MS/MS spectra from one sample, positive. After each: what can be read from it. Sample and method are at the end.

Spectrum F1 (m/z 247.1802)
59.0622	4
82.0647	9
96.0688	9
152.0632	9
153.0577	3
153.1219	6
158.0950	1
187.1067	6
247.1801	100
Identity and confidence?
Ranked ion formulas (unconfirmed): C15H23N2O+ (38% of fragment height). RT = 1.2 min

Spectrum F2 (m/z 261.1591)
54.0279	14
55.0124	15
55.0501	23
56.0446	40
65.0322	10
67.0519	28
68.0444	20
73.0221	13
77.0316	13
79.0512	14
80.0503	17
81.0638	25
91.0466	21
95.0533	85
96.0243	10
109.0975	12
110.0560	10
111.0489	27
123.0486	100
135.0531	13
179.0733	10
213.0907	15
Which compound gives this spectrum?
Best ion formula, uncertain: C15H21N2O2+. Much of the strong signal is not assigned to this ion. RT = 1.0 min

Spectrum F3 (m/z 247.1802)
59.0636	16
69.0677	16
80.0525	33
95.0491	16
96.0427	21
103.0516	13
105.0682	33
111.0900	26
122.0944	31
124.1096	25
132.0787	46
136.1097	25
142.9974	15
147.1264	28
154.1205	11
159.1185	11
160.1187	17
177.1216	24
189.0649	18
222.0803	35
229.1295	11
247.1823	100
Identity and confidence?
No confident match or formula. RT = 1.2 min

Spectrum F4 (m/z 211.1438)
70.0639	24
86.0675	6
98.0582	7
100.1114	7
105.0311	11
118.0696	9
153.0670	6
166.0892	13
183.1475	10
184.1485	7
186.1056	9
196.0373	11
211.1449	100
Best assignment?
Best ion formula, uncertain: C11H19N2O2+. RT = 1.2 min

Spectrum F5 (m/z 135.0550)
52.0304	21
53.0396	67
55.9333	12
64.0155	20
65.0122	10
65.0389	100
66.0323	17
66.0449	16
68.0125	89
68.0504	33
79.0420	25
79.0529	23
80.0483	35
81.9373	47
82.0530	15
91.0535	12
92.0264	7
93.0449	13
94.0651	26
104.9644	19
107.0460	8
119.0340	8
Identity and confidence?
Likely formula C7H6N2O ([M+H]+, ion C7H7N2O+). RT = 1.3 min.
Peak formulas, by exact mass: m/z 53.0396 C4H5+ (C3H2N2O lost) | m/z 65.0122 C3HN2+ (C4H6O lost) | m/z 65.0389 C5H5+ (C2H2N2O lost) | m/z 66.0323 C4H4N+ (C3H3NO lost) | m/z 68.0125 C3H2NO+ (C4H5N lost) | m/z 68.0504 C4H6N+ (C3HNO lost) | m/z 79.0529 C6H7+ (CN2O lost) | m/z 80.0483 C5H6N+ (C2HNO lost) | m/z 93.0449 C5H5N2+ (C2H2O lost)

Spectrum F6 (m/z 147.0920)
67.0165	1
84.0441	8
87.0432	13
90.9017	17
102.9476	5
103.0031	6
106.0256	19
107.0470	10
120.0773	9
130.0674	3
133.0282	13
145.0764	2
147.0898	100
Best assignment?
Ion formula C9H11N2+; adduct and structure open. This scan alone may not settle the call. RT = 1.0 min

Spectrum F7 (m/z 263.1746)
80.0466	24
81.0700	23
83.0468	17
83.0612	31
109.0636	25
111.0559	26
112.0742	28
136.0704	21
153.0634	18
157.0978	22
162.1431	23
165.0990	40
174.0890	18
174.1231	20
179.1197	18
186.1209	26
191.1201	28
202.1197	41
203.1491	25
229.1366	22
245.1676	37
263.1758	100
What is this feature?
Best ion formula, uncertain: C15H23N2O2+. Much of the strong signal is not assigned to this ion. RT = 1.3 min

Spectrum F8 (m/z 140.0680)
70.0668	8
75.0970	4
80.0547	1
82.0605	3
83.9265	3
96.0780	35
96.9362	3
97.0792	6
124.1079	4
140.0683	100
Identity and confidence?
Likely formula C5H11NO2 ([M+Na]+, ion C5H11NNaO2+). This scan alone may not settle the call. RT = 1.0 min.
Peak formulas, by exact mass: m/z 96.0780 C4H11NNa+ (CO2 lost) | m/z 140.0683 C5H11NNaO2+ (precursor)

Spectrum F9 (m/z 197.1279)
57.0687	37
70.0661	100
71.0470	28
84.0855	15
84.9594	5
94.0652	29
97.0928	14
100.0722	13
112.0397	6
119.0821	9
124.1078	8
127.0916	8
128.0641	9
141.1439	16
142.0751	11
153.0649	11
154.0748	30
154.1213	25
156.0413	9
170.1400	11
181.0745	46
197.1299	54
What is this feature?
Best ion formula, uncertain: C10H17N2O2+. RT = 1.0 min.
Peak formulas, by exact mass: m/z 57.0687 C4H9+ | m/z 70.0661 C4H8N+ | m/z 94.0652 C6H8N+ | m/z 112.0397 C5H6NO2+ (C5H11N lost) | m/z 119.0821 C4H11N2O2+ (C6H6 lost) | m/z 153.0649 C7H9N2O2+ (C3H8 lost) | m/z 154.1213 C9H16NO+ (HNCO lost) | m/z 197.1299 C10H17N2O2+ (precursor)

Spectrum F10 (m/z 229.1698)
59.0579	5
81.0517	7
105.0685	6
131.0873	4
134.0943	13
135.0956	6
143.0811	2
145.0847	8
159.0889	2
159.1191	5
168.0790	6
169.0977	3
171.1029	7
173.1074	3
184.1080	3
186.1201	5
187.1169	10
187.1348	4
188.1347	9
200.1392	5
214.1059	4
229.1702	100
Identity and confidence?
Best ion formula, uncertain: C15H21N2+. RT = 1.2 min

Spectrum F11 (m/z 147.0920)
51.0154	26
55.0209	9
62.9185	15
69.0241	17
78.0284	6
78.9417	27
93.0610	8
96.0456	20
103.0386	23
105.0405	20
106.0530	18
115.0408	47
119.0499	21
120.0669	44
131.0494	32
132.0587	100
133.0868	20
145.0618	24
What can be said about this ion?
Best ion formula, uncertain: C9H11N2+. This scan alone may not settle the call. RT = 1.1 min

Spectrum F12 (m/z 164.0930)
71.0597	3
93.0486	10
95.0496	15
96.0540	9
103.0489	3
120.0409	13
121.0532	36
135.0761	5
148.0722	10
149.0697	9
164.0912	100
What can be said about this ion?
Ion formula C7H10N5+; adduct and structure open. RT = 0.9 min

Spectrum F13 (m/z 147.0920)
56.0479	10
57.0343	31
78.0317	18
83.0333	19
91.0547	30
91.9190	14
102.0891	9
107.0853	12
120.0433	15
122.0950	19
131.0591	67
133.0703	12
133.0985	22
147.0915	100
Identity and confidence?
Ion formula C9H11N2+; adduct and structure open. This scan alone may not settle the call. RT = 1.0 min

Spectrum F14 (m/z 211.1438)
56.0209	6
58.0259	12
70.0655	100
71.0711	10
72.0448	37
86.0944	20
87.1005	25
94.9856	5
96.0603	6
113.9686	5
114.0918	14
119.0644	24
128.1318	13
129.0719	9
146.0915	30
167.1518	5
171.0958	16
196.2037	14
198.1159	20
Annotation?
[M+H]+ of C11H18N2O2; a weak lead is Cyclo(proline-leucine), CC(C)CC1NC(=O)C2CCCN2C1=O or something close to it. Class: Carboxylic acids and derivatives. RT = 1.2 min.
Peak formulas, by exact mass: m/z 70.0655 C4H8N+ | m/z 72.0448 C3H6NO+ | m/z 114.0918 C6H12NO+ (C5H7NO lost)
Ranked candidates for C11H18N2O2 [M+H]+: Cyclo(proline-leucine), CC(C)CC1NC(=O)C2CCCN2C1=O: 47% | not listed: 53%

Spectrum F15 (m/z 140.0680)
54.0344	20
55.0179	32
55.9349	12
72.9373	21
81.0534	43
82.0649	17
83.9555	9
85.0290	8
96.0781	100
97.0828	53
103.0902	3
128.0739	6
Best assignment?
Best ion formula, uncertain: C5H11NNaO2+. This scan alone may not settle the call. RT = 0.8 min.
Peak formulas, by exact mass: m/z 54.0344 C3H4N+ (C2H7NaO2 lost) | m/z 55.0179 C3H3O+ (C2H8NNaO lost) | m/z 82.0649 C5H8N+ (H3NaO2 lost) | m/z 85.0290 C4H5O2+ (CH6NNa lost) | m/z 96.0781 C4H11NNa+ (CO2 lost)

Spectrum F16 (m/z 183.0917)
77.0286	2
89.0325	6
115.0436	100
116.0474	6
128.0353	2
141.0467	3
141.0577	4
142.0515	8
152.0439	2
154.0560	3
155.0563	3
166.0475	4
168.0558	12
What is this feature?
Ion formula C12H11N2+; adduct and structure open. This scan alone may not settle the call. Much of the strong signal is not assigned to this ion. RT = 1.1 min

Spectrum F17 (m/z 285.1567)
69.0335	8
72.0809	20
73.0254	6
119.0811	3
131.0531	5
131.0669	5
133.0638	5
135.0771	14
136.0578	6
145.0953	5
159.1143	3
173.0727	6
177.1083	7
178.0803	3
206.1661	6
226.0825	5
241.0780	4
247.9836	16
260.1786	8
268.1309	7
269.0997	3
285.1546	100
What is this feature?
Precursor loses NH3 to 268.1309, C3H9N to 226.0825. By mass alone: 145.0953 C6H13N2O2+, 72.0809 C4H10N+. RT = 1.3 min

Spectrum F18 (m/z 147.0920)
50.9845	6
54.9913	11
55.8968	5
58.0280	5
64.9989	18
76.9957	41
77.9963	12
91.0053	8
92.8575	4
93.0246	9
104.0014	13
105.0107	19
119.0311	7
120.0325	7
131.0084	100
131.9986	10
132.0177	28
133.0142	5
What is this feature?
Best ion formula, uncertain: C9H11N2+. This scan alone may not settle the call. Much of the strong signal is not assigned to this ion. RT = 1.2 min

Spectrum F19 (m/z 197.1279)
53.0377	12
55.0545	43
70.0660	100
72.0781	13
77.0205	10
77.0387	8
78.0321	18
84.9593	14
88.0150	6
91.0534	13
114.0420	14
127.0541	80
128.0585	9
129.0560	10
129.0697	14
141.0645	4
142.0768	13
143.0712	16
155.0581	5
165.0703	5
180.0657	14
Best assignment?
Best ion formula, uncertain: C10H17N2O2+. RT = 1.0 min.
Peak formulas, by exact mass: m/z 53.0377 C4H5+ | m/z 55.0545 C4H7+ | m/z 70.0660 C4H8N+ | m/z 77.0387 C6H5+ | m/z 78.0321 C5H4N+ | m/z 91.0534 C7H7+ | m/z 141.0645 C6H9N2O2+ (C4H8 lost)
Ranked candidates for C10H16N2O2 [M+H]+: 2-butyl-6-methyl-4,6-diazaspiro[2.4]heptane-5,7-dione, CCCCC1CC12NC(=O)N(C)C2=O: 7% | CC(C)CC1CC12NC(=O)N(C)C2=O: 7% | not listed: 86%

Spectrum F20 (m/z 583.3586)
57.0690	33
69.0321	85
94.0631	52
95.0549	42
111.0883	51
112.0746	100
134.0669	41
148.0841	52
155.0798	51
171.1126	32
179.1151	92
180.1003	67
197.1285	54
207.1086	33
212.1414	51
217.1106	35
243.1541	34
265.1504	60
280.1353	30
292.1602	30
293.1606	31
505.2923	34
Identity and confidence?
By mass alone: 57.0690 C4H9+. RT = 1.3 min

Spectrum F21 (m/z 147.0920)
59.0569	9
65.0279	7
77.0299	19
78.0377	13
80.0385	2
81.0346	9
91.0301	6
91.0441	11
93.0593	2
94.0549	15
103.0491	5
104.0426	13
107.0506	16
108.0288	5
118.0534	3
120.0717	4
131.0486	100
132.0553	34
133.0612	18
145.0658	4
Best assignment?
Ion formula C9H11N2+; adduct and structure open. This scan alone may not settle the call. Much of the strong signal is not assigned to this ion. RT = 1.1 min

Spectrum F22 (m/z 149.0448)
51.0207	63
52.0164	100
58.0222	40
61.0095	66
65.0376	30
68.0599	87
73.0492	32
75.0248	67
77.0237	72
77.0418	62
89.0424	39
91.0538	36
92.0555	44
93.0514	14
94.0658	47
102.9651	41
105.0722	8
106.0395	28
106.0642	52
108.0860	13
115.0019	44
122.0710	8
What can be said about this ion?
The ion at 75.0248 would be the monomer if this is a proton-bound dimer. Precursor loses HNCO to 106.0395. By mass alone: 94.0658 C6H8N+, 52.0164 C3H2N+. RT = 1.3 min

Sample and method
Source: Antarctic bacteria
Acquired on: Agilent QTOF
Preparation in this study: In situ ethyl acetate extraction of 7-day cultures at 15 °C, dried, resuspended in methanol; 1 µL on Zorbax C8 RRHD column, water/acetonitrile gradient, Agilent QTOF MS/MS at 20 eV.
Run details: treatment: sodium nitroprusside (SNP); medium: SCA
Project: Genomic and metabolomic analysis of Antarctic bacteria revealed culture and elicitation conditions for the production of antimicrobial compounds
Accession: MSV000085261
